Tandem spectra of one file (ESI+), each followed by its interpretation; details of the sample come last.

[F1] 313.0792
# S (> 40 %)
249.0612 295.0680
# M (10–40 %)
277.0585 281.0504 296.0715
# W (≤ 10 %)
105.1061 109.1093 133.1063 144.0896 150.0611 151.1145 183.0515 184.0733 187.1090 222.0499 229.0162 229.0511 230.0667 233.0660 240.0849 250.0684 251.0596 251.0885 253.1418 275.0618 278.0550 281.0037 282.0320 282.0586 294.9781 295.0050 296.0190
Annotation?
Ion formula probably C14H12F3N2O3+. RT = 224 s.
Annotated peaks: m/z 249.0612 C13H8F3N2+ | m/z 277.0585 C14H8F3N2O+ | m/z 281.0504 C13H8F3N2O2+ | m/z 295.0680 C14H10F3N2O2+
Chance of each structure for C14H11F3N2O3 [M+H]+: 5-Hydroxyflunixin, Cc1c(Nc2ncc(O)cc2C(=O)O)cccc1C(F)(F)F (0.15) | O=C(O)c1cccnc1Nc1cccc(C(F)(F)F)c1CO (in silico) (0.10) | none of these (0.75)

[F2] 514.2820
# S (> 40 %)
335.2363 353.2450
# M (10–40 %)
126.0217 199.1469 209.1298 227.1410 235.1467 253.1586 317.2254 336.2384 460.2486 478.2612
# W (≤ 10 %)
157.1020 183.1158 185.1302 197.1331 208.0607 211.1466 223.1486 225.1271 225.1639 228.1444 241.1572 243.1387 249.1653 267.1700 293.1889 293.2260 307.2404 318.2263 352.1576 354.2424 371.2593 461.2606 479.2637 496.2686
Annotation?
[M+H]+ of C26H43NO7S, probably 7-oxo-taurodeoxycholate, CC(CCC(=O)NCCS(=O)(=O)O)C1CCC2C3C(=O)CC4CC(O)CCC4(C)C3CC(O)C12C. RT = 241 s.
Annotated peaks: m/z 126.0217 C2H8NO3S+ | m/z 157.1020 C12H13+ | m/z 183.1158 C14H15+ | m/z 197.1331 C15H17+ | m/z 199.1469 C15H19+ | m/z 208.0607 C10H10NO4+ | m/z 211.1466 C16H19+ | m/z 223.1486 C17H19+ | m/z 225.1271 C16H17O+ | m/z 225.1639 C17H21+ | m/z 227.1410 C16H19O+ | m/z 235.1467 C18H19+ | m/z 241.1572 C17H21O+ | m/z 253.1586 C18H21O+ | m/z 307.2404 C23H31+ | m/z 317.2254 C24H29+ | m/z 335.2363 C24H31O+ | m/z 352.1576 C18H26NO4S+ | m/z 353.2450 C24H33O2+ | m/z 460.2486 C26H38NO4S+ | m/z 478.2612 C26H40NO5S+ | m/z 496.2686 C26H42NO6S+
Chance of each structure for C26H43NO7S [M+H]+: 7-oxo-taurodeoxycholate, CC(CCC(=O)NCCS(=O)(=O)O)C1CCC2C3C(=O)CC4CC(O)CCC4(C)C3CC(O)C12C (0.70) | none of these (0.30)

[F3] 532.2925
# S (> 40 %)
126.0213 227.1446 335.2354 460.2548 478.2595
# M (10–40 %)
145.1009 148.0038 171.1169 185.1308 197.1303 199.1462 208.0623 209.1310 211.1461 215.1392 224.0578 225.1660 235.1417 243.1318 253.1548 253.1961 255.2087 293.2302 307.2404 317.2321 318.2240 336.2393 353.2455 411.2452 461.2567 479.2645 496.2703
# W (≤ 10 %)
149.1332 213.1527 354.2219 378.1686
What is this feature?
Ion formula probably C26H46NO8S+. RT = 240 s.
Annotated peaks: m/z 126.0213 C2H8NO3S+ | m/z 145.1009 C11H13+ | m/z 149.1332 C11H17+ | m/z 171.1169 C13H15+ | m/z 185.1308 C14H17+ | m/z 197.1303 C15H17+ | m/z 199.1462 C15H19+ | m/z 208.0623 C7H14NO4S+ | m/z 209.1310 C16H17+ | m/z 211.1461 C16H19+ | m/z 224.0578 C7H14NO5S+ | m/z 225.1660 C14H25S+ | m/z 227.1446 C13H23OS+ | m/z 255.2087 C19H27+ | m/z 307.2404 C23H31+ | m/z 317.2321 C17H33O5+ | m/z 335.2354 C24H31O+ | m/z 353.2455 C24H33O2+ | m/z 478.2595 C26H40NO5S+ | m/z 496.2703 C26H42NO6S+

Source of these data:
Source given for the study: animalia
Acquired on: maXis
Preparation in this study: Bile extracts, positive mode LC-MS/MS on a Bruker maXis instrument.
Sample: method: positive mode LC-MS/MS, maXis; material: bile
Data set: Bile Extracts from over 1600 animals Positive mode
